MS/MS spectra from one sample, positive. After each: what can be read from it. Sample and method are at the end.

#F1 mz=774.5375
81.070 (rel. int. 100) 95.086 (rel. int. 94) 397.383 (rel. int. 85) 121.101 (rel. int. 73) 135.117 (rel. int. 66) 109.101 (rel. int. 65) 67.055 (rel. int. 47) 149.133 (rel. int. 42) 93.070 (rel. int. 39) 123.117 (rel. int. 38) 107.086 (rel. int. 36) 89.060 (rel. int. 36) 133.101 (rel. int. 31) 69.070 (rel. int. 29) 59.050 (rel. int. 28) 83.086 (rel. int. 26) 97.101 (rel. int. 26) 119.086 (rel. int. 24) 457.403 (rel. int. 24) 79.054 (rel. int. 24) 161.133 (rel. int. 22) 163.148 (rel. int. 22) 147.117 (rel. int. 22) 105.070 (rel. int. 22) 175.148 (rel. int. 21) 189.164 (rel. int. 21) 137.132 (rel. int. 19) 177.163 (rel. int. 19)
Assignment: Fragments with one fitting formula: 163.148 C12H19+, 161.133 C12H17+, 149.133 C11H17+, 147.117 C11H15+, 137.132 C10H17+, 135.117 C10H15+, 123.117 C9H15+, 121.101 C9H13+, 119.086 C9H11+, 109.101 C8H13+, 107.086 C8H11+, 105.070 C8H9+, 97.101 C7H13+, 95.086 C7H11+, 93.070 C7H9+, 89.060 C4H9O2+, 83.086 C6H11+, 81.070 C6H9+, 79.054 C6H7+, 69.070 C5H9+, 67.055 C5H7+, 59.050 C3H7O+. Retention time: 8.7 min.

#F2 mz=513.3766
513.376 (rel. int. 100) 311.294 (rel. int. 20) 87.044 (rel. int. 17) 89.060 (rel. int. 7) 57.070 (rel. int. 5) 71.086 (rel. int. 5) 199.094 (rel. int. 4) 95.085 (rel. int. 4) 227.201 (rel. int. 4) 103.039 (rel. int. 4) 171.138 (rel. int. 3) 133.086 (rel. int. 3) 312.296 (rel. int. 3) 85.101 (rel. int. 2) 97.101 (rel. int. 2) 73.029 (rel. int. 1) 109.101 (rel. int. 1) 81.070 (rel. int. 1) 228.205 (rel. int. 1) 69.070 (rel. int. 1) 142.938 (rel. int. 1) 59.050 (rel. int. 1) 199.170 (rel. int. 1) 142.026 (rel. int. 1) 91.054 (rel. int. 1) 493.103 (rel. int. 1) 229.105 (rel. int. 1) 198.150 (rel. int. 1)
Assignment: Ion formula probably C27H54NaO7+. This ion alone may not settle the call. Retention time: 8.7 min.
Peaks:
m/z 57.070 C4H9+
m/z 59.050 C3H7O+
m/z 69.070 C5H9+
m/z 71.086 C5H11+
m/z 73.029 C3H5O2+
m/z 81.070 C6H9+
m/z 85.101 C6H13+
m/z 87.044 C4H7O2+
m/z 91.054 C7H7+
m/z 95.085 C7H11+
m/z 97.101 C7H13+
m/z 103.039 C4H7O3+
m/z 109.101 C8H13+
m/z 171.138 C10H19O2+
m/z 199.094 C8H16NaO4+
m/z 227.201 C14H27O2+
m/z 229.105 C9H18NaO5+
m/z 311.294 C20H39O2+
m/z 513.376 C27H54NaO7+ precursor

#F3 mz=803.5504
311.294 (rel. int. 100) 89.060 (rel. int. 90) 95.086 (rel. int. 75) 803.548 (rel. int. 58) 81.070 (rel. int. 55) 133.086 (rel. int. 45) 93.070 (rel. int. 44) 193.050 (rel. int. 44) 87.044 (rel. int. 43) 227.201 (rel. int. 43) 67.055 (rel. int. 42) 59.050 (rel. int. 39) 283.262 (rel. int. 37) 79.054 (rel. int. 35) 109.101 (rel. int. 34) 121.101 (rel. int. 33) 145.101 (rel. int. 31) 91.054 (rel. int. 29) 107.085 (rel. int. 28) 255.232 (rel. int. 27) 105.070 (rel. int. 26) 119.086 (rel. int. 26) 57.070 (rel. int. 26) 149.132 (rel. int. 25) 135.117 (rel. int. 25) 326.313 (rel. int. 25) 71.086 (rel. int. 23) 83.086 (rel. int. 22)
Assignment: Fragments with one fitting formula: 149.132 C11H17+, 145.101 C11H13+, 135.117 C10H15+, 121.101 C9H13+, 119.086 C9H11+, 109.101 C8H13+, 107.085 C8H11+, 105.070 C8H9+, 95.086 C7H11+, 93.070 C7H9+, 91.054 C7H7+, 89.060 C4H9O2+, 87.044 C4H7O2+, 83.086 C6H11+, 81.070 C6H9+, 79.054 C6H7+, 71.086 C5H11+, 67.055 C5H7+, 59.050 C3H7O+, 57.070 C4H9+. Retention time: 8.8 min.

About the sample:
Source: Homo sapiens
MS platform: Q Exactive
Study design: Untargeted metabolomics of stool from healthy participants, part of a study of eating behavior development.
Clinical group: healthy
Extract: ethanol-water (9:1)
Method: C18 RP-UHPLC, Q Exactive, positive mode
Material: stool
Project: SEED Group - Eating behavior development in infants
